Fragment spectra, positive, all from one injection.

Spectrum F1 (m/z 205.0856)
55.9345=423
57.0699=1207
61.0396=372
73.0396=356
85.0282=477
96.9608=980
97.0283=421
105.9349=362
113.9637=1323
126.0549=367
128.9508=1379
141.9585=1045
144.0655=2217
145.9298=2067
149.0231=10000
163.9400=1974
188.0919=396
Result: Best ion formula, uncertain: C12H13O3+. Elutes at 1.6 min.
Possible structures for C12H14O4 [M+H-H2O]+ (probability): 21% Diethyl phthalate, CCOC(=O)c1ccccc1C(=O)OCC; 9% Monobutyl phthalate, CCCCOC(=O)c1ccccc1C(=O)O; 70% something else
Peak formulas, by exact mass: 57.0699: C4H9+; 85.0282: C4H5O2+; 97.0283: C5H5O2+; 149.0231: C8H5O3+

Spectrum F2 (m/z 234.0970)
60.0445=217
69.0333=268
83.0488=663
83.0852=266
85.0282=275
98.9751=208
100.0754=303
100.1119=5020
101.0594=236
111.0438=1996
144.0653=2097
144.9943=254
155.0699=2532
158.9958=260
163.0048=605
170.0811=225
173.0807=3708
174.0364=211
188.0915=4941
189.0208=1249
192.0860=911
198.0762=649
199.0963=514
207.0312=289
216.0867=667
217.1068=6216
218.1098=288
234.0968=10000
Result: The ion is C9H16NO6+. Elutes at 1.5 min.
Possible structures for C9H15NO6 [M+H]+ (probability): 6% CC(O)C(C(=O)O)N1CC(O)CC1C(=O)O (in silico); 4% 2-[[(1S)-1-carboxyethyl]amino]hexanedioic acid, CC(NC(CCCC(=O)O)C(=O)O)C(=O)O; 90% something else
Peak formulas, by exact mass: 69.0333: C4H5O+; 83.0488: C5H7O+; 83.0852: C6H11+; 85.0282: C4H5O2+; 100.0754: C5H10NO+; 100.1119: C6H14N+; 111.0438: C6H7O2+; 144.0653: C6H10NO3+; 155.0699: C8H11O3+; 173.0807: C8H13O4+; 188.0915: C8H14NO4+; 192.0860: C7H14NO5+; 198.0762: C9H12NO4+; 216.0867: C9H14NO5+; 234.0968: C9H16NO6+ (precursor)

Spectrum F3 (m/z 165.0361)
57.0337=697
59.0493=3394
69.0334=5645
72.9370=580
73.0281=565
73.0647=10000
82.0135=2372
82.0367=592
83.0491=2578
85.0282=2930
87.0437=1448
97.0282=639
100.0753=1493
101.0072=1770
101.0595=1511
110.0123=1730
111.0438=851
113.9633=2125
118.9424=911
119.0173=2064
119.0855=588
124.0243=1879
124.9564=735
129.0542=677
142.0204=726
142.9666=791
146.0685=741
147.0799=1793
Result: No formula scored well. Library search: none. Elutes at 1.5 min.

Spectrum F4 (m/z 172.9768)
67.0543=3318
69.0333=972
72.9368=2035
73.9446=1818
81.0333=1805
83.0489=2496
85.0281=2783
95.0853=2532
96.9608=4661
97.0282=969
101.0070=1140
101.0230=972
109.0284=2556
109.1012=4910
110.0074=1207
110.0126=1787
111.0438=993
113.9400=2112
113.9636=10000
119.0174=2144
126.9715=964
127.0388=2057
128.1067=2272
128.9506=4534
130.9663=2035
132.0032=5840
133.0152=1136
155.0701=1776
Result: Likely inorganic or metal-containing ion. Elutes at 1.5 min.

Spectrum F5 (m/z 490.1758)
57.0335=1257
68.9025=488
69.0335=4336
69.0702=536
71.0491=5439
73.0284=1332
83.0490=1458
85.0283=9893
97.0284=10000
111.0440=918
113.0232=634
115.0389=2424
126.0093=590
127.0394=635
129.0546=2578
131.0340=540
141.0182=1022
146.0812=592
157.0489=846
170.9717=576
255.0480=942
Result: Tentatively CC1OC(OC2C(OC3C(O)OC(C(=O)O)C(O)C3O)OCC(O)C2O)C(O)C(O)C1O or a related isomer (C17H28O15, [M+NH4]+). Likely class: Organooxygen compounds. Elutes at 1.5 min.
Possible structures for C17H28O15 [M+NH4]+ (probability): 7% CC1OC(OC2C(OC3C(C(=O)O)OC(O)C(O)C3O)OCC(O)C2O)C(O)C(O)C1O; 7% CC1OC(OC2C(OC3C(O)OC(C(=O)O)C(O)C3O)OCC(O)C2O)C(O)C(O)C1O; 6% CC1OC(OC2C(OC3C(O)C(O)OC(C(=O)O)C3O)OCC(O)C2O)C(O)C(O)C1O; 80% something else
Peak formulas, by exact mass: 57.0335: C3H5O+; 69.0335: C4H5O+; 69.0702: C5H9+; 71.0491: C4H7O+; 73.0284: C3H5O2+; 83.0490: C5H7O+; 85.0283: C4H5O2+; 97.0284: C5H5O2+; 111.0440: C6H7O2+; 113.0232: C5H5O3+; 115.0389: C5H7O3+; 127.0394: C6H7O3+; 129.0546: C6H9O3+; 131.0340: C5H7O4+; 141.0182: C6H5O4+; 157.0489: C7H9O4+

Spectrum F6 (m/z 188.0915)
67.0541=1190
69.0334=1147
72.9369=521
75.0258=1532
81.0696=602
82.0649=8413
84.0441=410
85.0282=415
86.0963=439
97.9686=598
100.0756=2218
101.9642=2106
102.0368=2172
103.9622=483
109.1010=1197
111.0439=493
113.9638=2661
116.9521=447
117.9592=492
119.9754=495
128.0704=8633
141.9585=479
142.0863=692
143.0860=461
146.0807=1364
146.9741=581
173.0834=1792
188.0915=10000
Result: Likely formula C8H13NO4 ([M+H]+, ion C8H14NO4+). Likely class: Carboxylic acids and derivatives. Elutes at 1.5 min.
Peak formulas, by exact mass: 67.0541: C5H7+; 69.0334: C4H5O+; 81.0696: C6H9+; 82.0649: C5H8N+; 84.0441: C4H6NO+; 85.0282: C4H5O2+; 86.0963: C5H12N+; 100.0756: C5H10NO+; 111.0439: C6H7O2+; 128.0704: C6H10NO2+; 142.0863: C7H12NO2+; 146.0807: C6H12NO3+; 188.0915: C8H14NO4+ (precursor)

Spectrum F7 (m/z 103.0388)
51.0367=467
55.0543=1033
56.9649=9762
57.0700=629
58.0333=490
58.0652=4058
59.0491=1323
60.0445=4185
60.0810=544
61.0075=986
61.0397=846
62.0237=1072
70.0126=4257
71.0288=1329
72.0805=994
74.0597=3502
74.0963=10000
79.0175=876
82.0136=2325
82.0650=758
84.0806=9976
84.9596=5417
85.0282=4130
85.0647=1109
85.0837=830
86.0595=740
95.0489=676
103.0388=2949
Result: Losses from the precursor: H2O to 85.0282, CO2 to 59.0491. Fragments with one fitting formula: 85.0282 C4H5O2+, 59.0491 C3H7O+, 55.0543 C4H7+. Commonly read as 85.0282 (the acylcarnitine marker), though other structures fit. No formula scored well. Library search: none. Elutes at 1.6 min.

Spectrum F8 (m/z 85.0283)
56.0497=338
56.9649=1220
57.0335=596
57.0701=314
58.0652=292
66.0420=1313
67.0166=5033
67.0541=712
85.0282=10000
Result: Likely formula C4H4O2 ([M+H]+, ion C4H5O2+). Elutes at 1.5 min.

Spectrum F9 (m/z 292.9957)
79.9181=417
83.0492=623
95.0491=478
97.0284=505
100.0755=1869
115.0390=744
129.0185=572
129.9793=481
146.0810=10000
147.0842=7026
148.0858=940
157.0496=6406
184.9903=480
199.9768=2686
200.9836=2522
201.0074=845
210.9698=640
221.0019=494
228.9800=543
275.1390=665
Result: Fragments with one fitting formula: 129.0185 C5H5O4+, 115.0390 C5H7O3+, 97.0284 C5H5O2+, 83.0492 C5H7O+. No formula scored well. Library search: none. Elutes at 1.5 min.

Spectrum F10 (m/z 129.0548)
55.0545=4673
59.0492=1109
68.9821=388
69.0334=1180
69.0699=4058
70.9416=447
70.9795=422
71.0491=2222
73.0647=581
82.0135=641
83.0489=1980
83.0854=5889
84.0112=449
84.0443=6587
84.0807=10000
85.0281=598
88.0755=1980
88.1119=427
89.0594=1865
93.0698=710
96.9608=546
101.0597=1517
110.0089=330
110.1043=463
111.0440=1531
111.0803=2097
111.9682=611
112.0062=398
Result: Losses from the precursor: H2O to 111.0440, CO to 101.0597, CH2O2 to 83.0489, C2H2O3 to 55.0545. Fragments with one fitting formula: 111.0440 C6H7O2+, 101.0597 C5H9O2+, 89.0594 C4H9O2+, 85.0281 C4H5O2+, 84.0443 C4H6NO+, 83.0489 C5H7O+, 73.0647 C4H9O+, 71.0491 C4H7O+, 69.0699 C5H9+, 69.0334 C4H5O+, 59.0492 C3H7O+, 55.0545 C4H7+. Commonly read as 89.0594 (polyethylene glycol unit), 84.0443 (glutamate or glutamine fragment), though other structures fit. No formula scored well. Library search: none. Elutes at 1.6 min.

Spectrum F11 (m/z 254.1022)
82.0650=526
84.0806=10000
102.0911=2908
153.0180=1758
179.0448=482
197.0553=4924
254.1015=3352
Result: Best ion formula, uncertain: C12H16NO5+. Elutes at 1.6 min.
Possible structures for C12H15NO5 [M+H]+ (probability): 11% CN1CCC(OC(=O)c2cc(O)c(O)c(O)c2)C1 (in silico); 3% piperidin-1-yl 3,4,5-trihydroxybenzoate, O=C(ON1CCCCC1)c1cc(O)c(O)c(O)c1; 86% something else
Peak formulas, by exact mass: 82.0650: C5H8N+; 84.0806: C5H10N+; 102.0911: C5H12NO+; 153.0180: C7H5O4+; 254.1015: C12H16NO5+ (precursor)

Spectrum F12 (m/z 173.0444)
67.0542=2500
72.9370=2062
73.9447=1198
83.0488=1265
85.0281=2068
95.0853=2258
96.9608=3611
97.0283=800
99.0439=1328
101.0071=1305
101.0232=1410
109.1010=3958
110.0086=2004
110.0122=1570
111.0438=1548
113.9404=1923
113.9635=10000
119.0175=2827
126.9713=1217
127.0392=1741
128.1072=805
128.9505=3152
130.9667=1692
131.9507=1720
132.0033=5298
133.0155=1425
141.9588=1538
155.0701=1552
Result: Best ion formula, uncertain: C7H9O5+. Much of the strong signal is not assigned to this ion. Elutes at 1.6 min.

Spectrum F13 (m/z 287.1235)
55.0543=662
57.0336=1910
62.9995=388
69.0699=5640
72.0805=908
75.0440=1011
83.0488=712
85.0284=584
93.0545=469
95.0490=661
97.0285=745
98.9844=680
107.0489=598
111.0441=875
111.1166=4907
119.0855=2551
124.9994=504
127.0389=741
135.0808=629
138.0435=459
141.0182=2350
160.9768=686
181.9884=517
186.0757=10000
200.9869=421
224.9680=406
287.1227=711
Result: Likely formula C12H18N2O6 ([M+H]+, ion C12H19N2O6+). Likely class: Carboxylic acids and derivatives. Elutes at 1.6 min.
Possible structures (probability): 10% O=C(O)C1CCN1CCC(C(=O)O)N1CCC1C(=O)O as [M+H]+ (in silico); 10% Deoxymugineic acid (DMA), O=C(O)C(O)CCNC(CCN1CCC1C(=O)O)C(=O)O as [M+H-H2O]+; 80% something else
Peak formulas, by exact mass: 55.0543: C4H7+; 57.0336: C3H5O+; 69.0699: C5H9+; 72.0805: C4H10N+; 75.0440: C3H7O2+; 83.0488: C5H7O+; 85.0284: C4H5O2+; 93.0545: C3H9O3+; 95.0490: C6H7O+; 97.0285: C5H5O2+; 107.0489: C7H7O+; 111.0441: C6H7O2+; 111.1166: C8H15+; 119.0855: C9H11+; 127.0389: C6H7O3+; 135.0808: C9H11O+; 141.0182: C6H5O4+; 186.0757: C8H12NO4+; 287.1227: C12H19N2O6+ (precursor)

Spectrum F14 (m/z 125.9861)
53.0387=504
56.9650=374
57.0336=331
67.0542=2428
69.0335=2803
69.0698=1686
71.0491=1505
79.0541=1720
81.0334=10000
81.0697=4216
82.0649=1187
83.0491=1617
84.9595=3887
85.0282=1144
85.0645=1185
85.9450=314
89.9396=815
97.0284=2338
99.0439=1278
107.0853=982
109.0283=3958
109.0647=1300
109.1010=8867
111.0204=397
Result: Likely inorganic or metal-containing ion. A better scan would help confirm this. Elutes at 1.5 min.

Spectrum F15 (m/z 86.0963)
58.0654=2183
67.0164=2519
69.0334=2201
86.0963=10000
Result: Likely formula C5H11N ([M+H]+, ion C5H12N+). Elutes at 1.6 min.

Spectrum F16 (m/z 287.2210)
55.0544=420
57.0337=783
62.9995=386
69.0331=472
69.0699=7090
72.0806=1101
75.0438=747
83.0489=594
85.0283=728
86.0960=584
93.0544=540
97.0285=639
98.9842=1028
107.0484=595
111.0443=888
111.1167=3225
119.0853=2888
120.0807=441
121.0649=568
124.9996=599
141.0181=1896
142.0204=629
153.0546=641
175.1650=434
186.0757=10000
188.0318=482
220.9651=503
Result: Best ion formula, uncertain: C16H31O4+. Elutes at 1.6 min.

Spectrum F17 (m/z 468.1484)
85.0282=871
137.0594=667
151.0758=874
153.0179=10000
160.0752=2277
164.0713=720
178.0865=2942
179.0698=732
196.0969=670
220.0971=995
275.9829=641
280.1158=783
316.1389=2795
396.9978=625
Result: Tentative formulas, best first: C21H26NO11+ (85% of fragment height). If right, neutral C21H22O11, [M+NH4]+. Assuming C21H26NO11+: fragments: 316.1389 C14H22NO7+, 220.0971 C12H14NO3+, 196.0969 C10H14NO3+, 179.0698 C10H11O3+, 178.0865 C10H12NO2+, 164.0713 C9H10NO2+, 160.0752 C10H10NO+, 153.0179 C7H5O4+, 151.0758 C9H11O2+, 137.0594 C8H9O2+, 85.0282 C4H5O2+. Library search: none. Elutes at 1.7 min.

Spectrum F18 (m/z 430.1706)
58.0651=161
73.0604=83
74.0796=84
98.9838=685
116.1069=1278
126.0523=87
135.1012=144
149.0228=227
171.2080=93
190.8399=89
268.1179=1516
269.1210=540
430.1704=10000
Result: Losses from the precursor: C6H10O5 to 268.1179. Fragments with one fitting formula: 135.1012 C6H15O3+, 116.1069 C6H14NO+, 58.0651 C3H8N+. No formula scored well. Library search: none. Elutes at 1.6 min.

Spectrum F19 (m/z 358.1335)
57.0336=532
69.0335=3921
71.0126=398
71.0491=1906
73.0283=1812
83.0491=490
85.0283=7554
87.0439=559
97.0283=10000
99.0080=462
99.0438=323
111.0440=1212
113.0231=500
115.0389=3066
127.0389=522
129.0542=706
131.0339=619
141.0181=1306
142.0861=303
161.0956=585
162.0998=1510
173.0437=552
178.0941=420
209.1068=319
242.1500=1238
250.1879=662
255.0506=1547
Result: Likely formula C12H20O11 ([M+NH4]+, ion C12H24NO11+). Elutes at 1.6 min.
Peak formulas, by exact mass: 57.0336: C3H5O+; 69.0335: C4H5O+; 71.0491: C4H7O+; 73.0283: C3H5O2+; 83.0491: C5H7O+; 85.0283: C4H5O2+; 87.0439: C4H7O2+; 97.0283: C5H5O2+; 99.0080: C4H3O3+; 111.0440: C6H7O2+; 113.0231: C5H5O3+; 115.0389: C5H7O3+; 127.0389: C6H7O3+; 129.0542: C6H9O3+; 131.0339: C5H7O4+; 141.0181: C6H5O4+; 161.0956: C11H13O+; 173.0437: C7H9O5+; 255.0506: C11H11O7+

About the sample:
Organisms in the study include: Aspergillaceae sp., Meruliaceae sp.
Instrument: Q Exactive Plus
Study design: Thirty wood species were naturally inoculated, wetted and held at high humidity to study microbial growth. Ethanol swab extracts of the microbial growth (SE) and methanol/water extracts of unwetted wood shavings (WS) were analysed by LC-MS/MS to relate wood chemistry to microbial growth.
Material: unwetted wood shavings
Extract: 50/50 methanol/water
Title: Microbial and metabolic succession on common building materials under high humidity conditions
